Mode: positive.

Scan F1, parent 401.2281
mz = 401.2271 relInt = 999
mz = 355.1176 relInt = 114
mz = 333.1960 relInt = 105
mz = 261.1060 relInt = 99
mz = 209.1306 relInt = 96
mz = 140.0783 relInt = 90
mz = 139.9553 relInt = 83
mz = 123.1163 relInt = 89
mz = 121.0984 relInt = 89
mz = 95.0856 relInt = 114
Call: By mass alone: 123.1163 C9H15+, 95.0856 C7H11+. Formula: undetermined. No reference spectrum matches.

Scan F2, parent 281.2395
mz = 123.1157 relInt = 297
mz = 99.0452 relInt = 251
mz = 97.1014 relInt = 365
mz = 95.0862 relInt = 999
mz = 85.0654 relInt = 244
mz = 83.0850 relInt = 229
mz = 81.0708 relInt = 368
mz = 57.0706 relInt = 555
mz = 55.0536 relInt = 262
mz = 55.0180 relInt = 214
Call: By mass alone: 81.0708 C6H9+, 57.0706 C4H9+, 55.0536 C4H7+, 55.0180 C3H3O+. Formula: undetermined. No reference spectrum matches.

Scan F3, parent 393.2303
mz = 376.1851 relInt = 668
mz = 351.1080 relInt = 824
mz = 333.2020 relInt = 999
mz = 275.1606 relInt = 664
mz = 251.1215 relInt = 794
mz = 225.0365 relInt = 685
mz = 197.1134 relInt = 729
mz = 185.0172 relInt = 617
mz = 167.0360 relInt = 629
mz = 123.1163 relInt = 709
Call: By mass alone: 123.1163 C9H15+. Formula: undetermined. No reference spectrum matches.

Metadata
Species: Homo sapiens
Mass spectrometer: 6545 Q-TOF LC/MS
Data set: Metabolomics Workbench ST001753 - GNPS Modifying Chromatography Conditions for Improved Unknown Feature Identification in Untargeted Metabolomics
Tags: GNPS
